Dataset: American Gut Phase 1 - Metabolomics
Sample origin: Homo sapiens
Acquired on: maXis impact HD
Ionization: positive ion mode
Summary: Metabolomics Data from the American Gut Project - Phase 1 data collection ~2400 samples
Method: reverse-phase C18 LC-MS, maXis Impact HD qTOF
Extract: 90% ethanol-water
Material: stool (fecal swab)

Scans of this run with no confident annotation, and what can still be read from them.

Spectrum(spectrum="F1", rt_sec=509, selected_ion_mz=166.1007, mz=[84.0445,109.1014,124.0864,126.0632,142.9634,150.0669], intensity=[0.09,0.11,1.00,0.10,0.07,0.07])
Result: Fragments with one fitting formula: 109.1014 C8H13+. No formula scored well. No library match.

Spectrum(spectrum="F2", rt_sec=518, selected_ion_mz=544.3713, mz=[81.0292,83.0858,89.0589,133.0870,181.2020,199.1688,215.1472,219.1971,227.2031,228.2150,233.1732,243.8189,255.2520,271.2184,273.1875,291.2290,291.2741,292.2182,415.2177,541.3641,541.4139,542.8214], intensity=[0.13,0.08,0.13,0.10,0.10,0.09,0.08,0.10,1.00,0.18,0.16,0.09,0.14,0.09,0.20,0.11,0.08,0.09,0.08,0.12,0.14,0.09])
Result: Fragments with one fitting formula: 89.0589 C4H9O2+, 83.0858 C6H11+. No formula scored well. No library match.

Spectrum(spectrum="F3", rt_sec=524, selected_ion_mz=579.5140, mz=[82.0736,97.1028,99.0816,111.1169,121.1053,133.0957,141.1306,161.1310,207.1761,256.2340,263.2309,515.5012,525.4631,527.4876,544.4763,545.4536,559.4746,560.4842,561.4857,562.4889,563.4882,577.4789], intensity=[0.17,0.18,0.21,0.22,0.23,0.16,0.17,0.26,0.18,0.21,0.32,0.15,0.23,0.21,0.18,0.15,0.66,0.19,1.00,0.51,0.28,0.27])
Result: Mass differences fit NH3 to 562.4889, H2O + NH3 to 544.4763. Fragments with one fitting formula: 111.1169 C8H15+. No formula scored well. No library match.

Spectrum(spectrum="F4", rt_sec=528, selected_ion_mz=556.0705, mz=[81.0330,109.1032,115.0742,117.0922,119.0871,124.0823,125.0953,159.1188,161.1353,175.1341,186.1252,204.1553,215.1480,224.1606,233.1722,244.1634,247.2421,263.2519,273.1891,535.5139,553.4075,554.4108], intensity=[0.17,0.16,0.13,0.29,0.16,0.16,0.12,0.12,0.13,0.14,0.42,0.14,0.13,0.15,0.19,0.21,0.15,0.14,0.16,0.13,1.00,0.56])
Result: No formula scored well. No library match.

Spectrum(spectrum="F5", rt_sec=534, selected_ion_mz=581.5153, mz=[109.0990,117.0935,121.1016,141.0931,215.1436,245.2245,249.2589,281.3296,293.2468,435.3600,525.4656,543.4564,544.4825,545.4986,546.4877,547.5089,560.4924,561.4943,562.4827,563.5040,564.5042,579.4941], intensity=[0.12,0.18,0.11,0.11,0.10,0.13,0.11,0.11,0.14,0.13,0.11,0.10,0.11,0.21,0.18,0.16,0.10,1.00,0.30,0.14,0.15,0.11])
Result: Ion formula probably C36H69O5+. Much of the strong signal is not assigned to this ion.

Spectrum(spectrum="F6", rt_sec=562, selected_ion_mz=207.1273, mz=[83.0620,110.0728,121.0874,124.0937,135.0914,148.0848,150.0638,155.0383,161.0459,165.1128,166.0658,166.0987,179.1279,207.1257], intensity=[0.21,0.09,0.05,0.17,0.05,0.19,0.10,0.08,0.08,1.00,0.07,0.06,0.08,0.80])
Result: No formula scored well. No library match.

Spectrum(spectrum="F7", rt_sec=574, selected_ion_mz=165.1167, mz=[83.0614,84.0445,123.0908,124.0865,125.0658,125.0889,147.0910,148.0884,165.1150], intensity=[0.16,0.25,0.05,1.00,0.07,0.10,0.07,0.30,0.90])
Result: No formula scored well. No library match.
